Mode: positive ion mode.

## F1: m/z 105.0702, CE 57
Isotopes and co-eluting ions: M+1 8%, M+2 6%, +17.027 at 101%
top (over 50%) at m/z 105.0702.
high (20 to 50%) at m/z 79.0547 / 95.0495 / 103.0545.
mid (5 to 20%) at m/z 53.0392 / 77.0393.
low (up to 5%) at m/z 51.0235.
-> The ion is C8H9+. RT = 101 s

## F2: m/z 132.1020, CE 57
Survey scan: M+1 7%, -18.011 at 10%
top (over 50%) at m/z 86.0969 [C5H12N+].
mid (5 to 20%) at m/z 69.0704 [C5H9+].
-> Likely formula C6H13NO2 ([M+H]+, ion C6H14NO2+). Likely class: Carboxylic acids and derivatives. RT = 102 s.
Ranked candidates for C6H13NO2 [M+H]+: 0.30 Norleucine, CCCCC(N)C(=O)O; 0.12 Leucine, CC(C)CC(N)C(=O)O; 0.04 Isoleucine, CCC(C)C(N)C(=O)O; 0.54 other

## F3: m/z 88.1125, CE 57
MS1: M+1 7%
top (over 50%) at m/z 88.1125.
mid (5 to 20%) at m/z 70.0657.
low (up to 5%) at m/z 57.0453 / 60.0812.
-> The ion is C5H14N+. A better scan would help confirm this. RT = 103 s

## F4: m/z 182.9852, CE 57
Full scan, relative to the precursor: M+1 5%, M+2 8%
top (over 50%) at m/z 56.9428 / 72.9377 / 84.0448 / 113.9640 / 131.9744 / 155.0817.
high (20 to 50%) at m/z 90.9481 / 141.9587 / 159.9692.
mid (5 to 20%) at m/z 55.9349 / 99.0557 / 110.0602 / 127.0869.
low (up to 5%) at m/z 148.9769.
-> Likely inorganic or metal-containing ion. RT = 105 s

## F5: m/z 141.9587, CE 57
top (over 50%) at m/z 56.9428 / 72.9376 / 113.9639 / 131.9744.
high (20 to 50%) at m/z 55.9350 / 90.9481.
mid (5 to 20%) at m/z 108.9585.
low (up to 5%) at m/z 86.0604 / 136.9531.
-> Likely inorganic or metal-containing ion. RT = 107 s

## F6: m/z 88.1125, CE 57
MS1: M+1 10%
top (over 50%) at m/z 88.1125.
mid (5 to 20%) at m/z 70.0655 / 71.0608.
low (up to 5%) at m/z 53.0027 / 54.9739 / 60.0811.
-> The ion is C5H14N+. A better scan would help confirm this. RT = 108 s

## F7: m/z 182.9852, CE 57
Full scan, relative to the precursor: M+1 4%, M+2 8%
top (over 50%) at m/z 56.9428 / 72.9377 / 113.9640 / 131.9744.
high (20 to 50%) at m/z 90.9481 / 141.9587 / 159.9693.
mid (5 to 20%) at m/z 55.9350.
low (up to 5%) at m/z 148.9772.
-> Likely inorganic or metal-containing ion. RT = 109 s

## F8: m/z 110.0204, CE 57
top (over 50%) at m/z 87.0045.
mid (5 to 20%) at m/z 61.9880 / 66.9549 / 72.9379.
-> Reads as magnesium adduct ion (MgC2H4N3O+). A better scan would help confirm this. RT = 110 s

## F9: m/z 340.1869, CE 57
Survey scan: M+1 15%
top (over 50%) at m/z 70.0657 [C4H8N+].
high (20 to 50%) at m/z 84.0449 [C4H6NO+] / 86.0968 [C5H12N+] / 132.1021 [C6H14NO2+] / 209.0921 [C10H13N2O3+].
mid (5 to 20%) at m/z 116.0709 [C5H10NO2+] / 181.0972 [C9H13N2O2+].
-> Tentatively CCC(C)C(NC(=O)C1CCC(=O)N1)C(=O)N1CCCC1C(=O)O or a related isomer (C16H25N3O5, [M+H]+). RT = 111 s.
Ranked candidates for C16H25N3O5 [M+H]+: 0.06 CCC(C)C(NC(=O)C1CCC(=O)N1)C(=O)N1CCCC1C(=O)O; 0.03 CC(C)CC(NC(=O)C1CCCN1C(=O)C1CCC(=O)N1)C(=O)O (in silico); 0.03 CCC(C)C(NC(=O)C1CCCN1C(=O)C1CCC(=O)N1)C(=O)O (in silico); 0.88 other

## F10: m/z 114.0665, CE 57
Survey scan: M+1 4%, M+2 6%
top (over 50%) at m/z 114.0665 [C4H8N3O+ (precursor)].
mid (5 to 20%) at m/z 86.0717 [C3H8N3+].
low (up to 5%) at m/z 52.9914 / 72.0449 [C3H6NO+] / 72.9376 / 78.9308 / 79.0548 / 90.9483 / 94.0309 / 96.0810 / 104.0822.
-> [M+H]+ of C4H7N3O, probably Creatinine, CN1CC(=O)NC1=N. RT = 111 s.
Ranked candidates: 0.71 Creatinine, CN1CC(=O)NC1=N as [M+H]+; 0.07 Creatine, CN(CC(=O)O)C(=N)N as [M+H-H2O]+; 0.22 other

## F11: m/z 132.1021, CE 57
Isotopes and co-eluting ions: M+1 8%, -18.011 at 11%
top (over 50%) at m/z 86.0969 [C5H12N+].
mid (5 to 20%) at m/z 69.0704 [C5H9+].
-> Likely formula C6H13NO2 ([M+H]+, ion C6H14NO2+). Likely class: Carboxylic acids and derivatives. RT = 111 s.
Ranked candidates for C6H13NO2 [M+H]+: 0.34 Leucine, CC(C)CC(N)C(=O)O; 0.09 Isoleucine, CCC(C)C(N)C(=O)O; 0.04 Norleucine, CCCCC(N)C(=O)O; 0.53 other

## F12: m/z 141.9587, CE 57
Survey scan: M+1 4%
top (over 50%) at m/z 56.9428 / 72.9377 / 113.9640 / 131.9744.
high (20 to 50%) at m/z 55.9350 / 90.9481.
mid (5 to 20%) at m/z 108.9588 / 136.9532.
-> Likely inorganic or metal-containing ion. RT = 112 s

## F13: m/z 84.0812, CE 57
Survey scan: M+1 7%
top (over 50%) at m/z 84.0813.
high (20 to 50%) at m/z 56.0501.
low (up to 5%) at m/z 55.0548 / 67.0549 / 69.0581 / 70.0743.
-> Neutral losses: C2H4 to 56.0501. By mass alone: 56.0501 C3H6N+, 55.0548 C4H7+. RT = 113 s

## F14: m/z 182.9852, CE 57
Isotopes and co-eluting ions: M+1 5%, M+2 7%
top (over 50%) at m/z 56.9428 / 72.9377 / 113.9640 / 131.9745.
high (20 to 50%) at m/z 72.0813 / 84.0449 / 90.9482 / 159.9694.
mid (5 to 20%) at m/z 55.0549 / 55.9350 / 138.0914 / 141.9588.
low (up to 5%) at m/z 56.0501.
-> Likely inorganic or metal-containing ion. RT = 114 s

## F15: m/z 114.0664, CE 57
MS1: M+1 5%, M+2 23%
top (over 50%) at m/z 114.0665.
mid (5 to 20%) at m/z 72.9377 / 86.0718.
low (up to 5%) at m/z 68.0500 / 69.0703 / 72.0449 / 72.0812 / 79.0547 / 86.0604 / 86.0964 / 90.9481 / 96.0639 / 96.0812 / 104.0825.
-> [M+H]+ of C4H7N3O; best candidate, uncertain: Creatinine, CN1CC(=O)NC1=N. RT = 116 s

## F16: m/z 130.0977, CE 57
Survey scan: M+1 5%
top (over 50%) at m/z 70.0657 [C4H8N+].
high (20 to 50%) at m/z 60.0562 / 71.0497 [C4H7O+] / 130.0976 [C5H12N3O+ (precursor)].
mid (5 to 20%) at m/z 84.0449 [C4H6NO+] / 84.0812 / 112.0874 [C5H10N3+].
low (up to 5%) at m/z 88.0763 [C4H10NO+].
-> Likely formula C5H11N3O ([M+H]+, ion C5H12N3O+). RT = 116 s.
Ranked candidates for C5H11N3O [M+H]+: 0.30 4-guanidinobutanal, N=C(N)NCCCC=O; 0.15 2-hydroxypyrrolidine-1-carboximidamide, N=C(N)N1CCCC1O; 0.55 other

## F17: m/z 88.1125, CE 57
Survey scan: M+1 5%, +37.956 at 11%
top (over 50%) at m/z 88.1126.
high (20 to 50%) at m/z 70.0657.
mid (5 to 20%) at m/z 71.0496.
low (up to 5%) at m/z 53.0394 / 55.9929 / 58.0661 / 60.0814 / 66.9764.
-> Tentative composition C5H14N+. RT = 117 s

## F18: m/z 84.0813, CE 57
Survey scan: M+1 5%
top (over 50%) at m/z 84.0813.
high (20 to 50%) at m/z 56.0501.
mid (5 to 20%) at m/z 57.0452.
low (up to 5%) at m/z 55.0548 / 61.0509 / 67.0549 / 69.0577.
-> Neutral losses: NH3 to 67.0549, C2H4 to 56.0501. By mass alone: 67.0549 C5H7+, 56.0501 C3H6N+, 55.0548 C4H7+. RT = 118 s

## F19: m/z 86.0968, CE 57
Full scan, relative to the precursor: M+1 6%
top (over 50%) at m/z 86.0969 [C5H12N+ (precursor)].
high (20 to 50%) at m/z 69.0704 [C5H9+].
mid (5 to 20%) at m/z 56.0502 [C3H6N+] / 57.0580 / 58.0658 [C3H8N+] / 69.0340.
low (up to 5%) at m/z 62.9787.
-> Likely formula C5H11N ([M+H]+, ion C5H12N+). RT = 119 s.
Ranked candidates for C5H11N [M+H]+: 0.15 pentan-2-imine, CCCC(C)=N; 0.10 Piperidine, C1CCNCC1; 0.75 other

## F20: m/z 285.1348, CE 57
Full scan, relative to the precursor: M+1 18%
top (over 50%) at m/z 110.0716 [C5H8N3+] / 285.1347 [C15H17N4O2+ (precursor)].
high (20 to 50%) at m/z 82.0531.
mid (5 to 20%) at m/z 81.0452 [C4H5N2+] / 83.0609 [C4H7N2+] / 93.0452 [C5H5N2+] / 103.0546 [C8H7+] / 120.0810 [C8H10N+] / 212.1183 [C13H14N3+].
low (up to 5%) at m/z 56.0500 [C3H6N+] / 91.0548 [C7H7+] / 95.0608 [C5H7N2+] / 166.0613 [C7H8N3O2+] / 257.1404 [C14H17N4O+].
-> Tentatively CYCLO(-HIS-PHE), O=C1NC(Cc2cnc[nH]2)C(=O)NC1Cc1ccccc1 or a related isomer (C15H16N4O2, [M+H]+). RT = 120 s.
Ranked candidates: 0.69 CYCLO(-HIS-PHE), O=C1NC(Cc2cnc[nH]2)C(=O)NC1Cc1ccccc1 as [M+H]+; 0.09 Phe-his, NC(Cc1ccccc1)C(=O)NC(Cc1cnc[nH]1)C(=O)O as [M+H-H2O]+; 0.22 other

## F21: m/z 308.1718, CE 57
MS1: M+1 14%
top (over 50%) at m/z 195.1129 [C10H15N2O2+] / 308.1715 [C14H22N5O3+ (precursor)].
high (20 to 50%) at m/z 70.0657 [C4H8N+] / 167.1180 [C9H15N2O+].
mid (5 to 20%) at m/z 98.0604 [C5H8NO+] / 125.0711 [C6H9N2O+].
low (up to 5%) at m/z 80.0500 [C5H6N+] / 122.0965 [C8H12N+].
-> Likely formula C14H21N5O3 ([M+H]+, ion C14H22N5O3+). RT = 121 s

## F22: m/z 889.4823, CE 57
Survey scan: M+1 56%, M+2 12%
top (over 50%) at m/z 70.0656 [C4H8N+].
high (20 to 50%) at m/z 383.2289 [C17H35O9+] / 627.3502.
mid (5 to 20%) at m/z 72.0813 [C4H10N+] / 91.0546 [C7H7+] / 127.0867 [C6H11N2O+] / 136.0758 [C8H10NO+] / 155.0816 [C7H11N2O2+] / 229.1547 [C11H21N2O3+] / 889.4822 [C46H65N8O10+ (precursor)].
low (up to 5%) at m/z 120.0810 [C8H10N+] / 217.1337 [C13H17N2O+].
-> Tentatively CCC(C)C(NC(=O)C1CCCN1C(=O)CNC(=O)C1CCCN1C(=O)C(Cc1ccccc1)NC(=O)C1CCCN1C(=O)C(Cc1ccc(O)cc1)NC(=O)C(N)C(C)C)C(=O)O or a related isomer (C46H64N8O10, [M+H]+). Likely class: Carboxylic acids and derivatives. RT = 121 s.
Ranked candidates for C46H64N8O10 [M+H]+: 0.23 CCC(C)C(NC(=O)C1CCCN1C(=O)CNC(=O)C1CCCN1C(=O)C(Cc1ccccc1)NC(=O)C1CCCN1C(=O)C(Cc1ccc(O)cc1)NC(=O)C(N)C(C)C)C(=O)O; 0.03 CCC(C)C(NC(=O)C1CCCN1C(=O)CNC(=O)C1CCCN1C(=O)C(Cc1ccccc1)NC(=O)C1CCCN1C(=O)C(NC(=O)C(N)Cc1ccc(O)cc1)C(C)C)C(=O)O (in silico); 0.74 other

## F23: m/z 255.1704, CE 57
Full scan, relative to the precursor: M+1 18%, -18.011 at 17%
top (over 50%) at m/z 255.1703 [C13H23N2O3+ (precursor)].
mid (5 to 20%) at m/z 95.0608 [C5H7N2+] / 109.0763 [C6H9N2+] / 121.0765 [C7H9N2+] / 149.0709 / 165.1388 [C10H17N2+] / 185.0916.
low (up to 5%) at m/z 70.0656 [C4H8N+] / 71.0859 [C5H11+] / 107.0606 [C6H7N2+] / 123.0916 [C7H11N2+] / 163.0868 / 167.0815 [C8H11N2O2+] / 199.1077 [C9H15N2O3+].
-> Tentative composition C13H23N2O3+. RT = 121 s

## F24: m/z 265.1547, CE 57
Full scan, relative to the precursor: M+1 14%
top (over 50%) at m/z 120.0810 [C8H10N+].
high (20 to 50%) at m/z 103.0546 [C8H7+].
mid (5 to 20%) at m/z 72.0813 [C4H10N+] / 265.1539 [C14H21N2O3+ (precursor)].
-> Likely Phenylalanylvaline, CC(C)C(NC(=O)C(N)Cc1ccccc1)C(=O)O or a close isomer (C14H20N2O3, [M+H]+). Likely class: Carboxylic acids and derivatives. RT = 122 s.
Ranked candidates for C14H20N2O3 [M+H]+: 0.78 Phenylalanylvaline, CC(C)C(NC(=O)C(N)Cc1ccccc1)C(=O)O; 0.22 other

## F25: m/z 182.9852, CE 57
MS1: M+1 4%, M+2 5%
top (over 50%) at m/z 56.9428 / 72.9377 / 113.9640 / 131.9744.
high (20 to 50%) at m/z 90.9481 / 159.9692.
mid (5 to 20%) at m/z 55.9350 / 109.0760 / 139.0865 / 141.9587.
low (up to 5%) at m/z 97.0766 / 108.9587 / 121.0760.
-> Likely inorganic or metal-containing ion. RT = 123 s

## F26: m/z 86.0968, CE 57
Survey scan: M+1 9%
top (over 50%) at m/z 86.0969 [C5H12N+ (precursor)].
high (20 to 50%) at m/z 57.0578 / 69.0704 [C5H9+].
mid (5 to 20%) at m/z 56.0501 [C3H6N+] / 58.0657 [C3H8N+] / 69.0341.
low (up to 5%) at m/z 68.0502 / 68.0544.
-> Likely formula C5H11N ([M+H]+, ion C5H12N+). RT = 123 s.
Ranked candidates for C5H11N [M+H]+: 0.07 pentan-2-imine, CCCC(C)=N; 0.07 Piperidine, C1CCNCC1; 0.86 other

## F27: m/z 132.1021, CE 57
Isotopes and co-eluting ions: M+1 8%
top (over 50%) at m/z 86.0969 [C5H12N+].
mid (5 to 20%) at m/z 69.0704 [C5H9+].
-> Likely formula C6H13NO2 ([M+H]+, ion C6H14NO2+). RT = 124 s.
Ranked candidates for C6H13NO2 [M+H]+: 0.15 Leucine, CC(C)CC(N)C(=O)O; 0.04 Isoleucine, CCC(C)C(N)C(=O)O; 0.04 Norleucine, CCCCC(N)C(=O)O; 0.77 other

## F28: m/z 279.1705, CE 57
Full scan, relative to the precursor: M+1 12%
top (over 50%) at m/z 86.0969 [C5H12N+].
mid (5 to 20%) at m/z 69.0704 [C5H9+] / 120.0810 [C8H10N+] / 166.0864 [C9H12NO2+] / 279.1701 [C15H23N2O3+ (precursor)].
-> Tentatively H-Leu-Phe-OH, CC(C)CC(N)C(=O)NC(Cc1ccccc1)C(=O)O or a related isomer (C15H22N2O3, [M+H]+). Likely class: Carboxylic acids and derivatives. RT = 124 s.
Ranked candidates for C15H22N2O3 [M+H]+: 0.52 H-Leu-Phe-OH, CC(C)CC(N)C(=O)NC(Cc1ccccc1)C(=O)O; 0.06 H-Ile-Phe, CCC(C)C(N)C(=O)NC(Cc1ccccc1)C(=O)O; 0.42 other

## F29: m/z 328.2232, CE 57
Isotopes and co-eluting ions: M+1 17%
top (over 50%) at m/z 70.0657 [C4H8N+].
high (20 to 50%) at m/z 229.1548 [C11H21N2O3+].
mid (5 to 20%) at m/z 72.0813 [C4H10N+] / 169.1338 [C9H17N2O+] / 197.1287 [C10H17N2O2+] / 328.2234 [C16H30N3O4+ (precursor)].
-> Tentatively Diprotin B, CC(C)CC(NC(=O)C1CCCN1C(=O)C(N)C(C)C)C(=O)O or a related isomer (C16H29N3O4, [M+H]+). Likely class: Carboxylic acids and derivatives. RT = 126 s.
Ranked candidates for C16H29N3O4 [M+H]+: 0.30 Diprotin B, CC(C)CC(NC(=O)C1CCCN1C(=O)C(N)C(C)C)C(=O)O; 0.11 CCC(C)C(NC(=O)C1CCCN1C(=O)C(N)C(C)C)C(=O)O; 0.59 other

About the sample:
Acquired on: Thermo Q Exactive HF hybrid Orbitrap
Preparation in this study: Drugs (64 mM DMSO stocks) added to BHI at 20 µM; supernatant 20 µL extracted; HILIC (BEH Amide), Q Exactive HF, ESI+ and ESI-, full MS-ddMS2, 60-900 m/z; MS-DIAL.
Material: bacterial growth medium
Treatment: Lofexidinehydrochloride
Dose: 20 µM
Medium: Brain Heart Infusion
Run type: medium control
Title: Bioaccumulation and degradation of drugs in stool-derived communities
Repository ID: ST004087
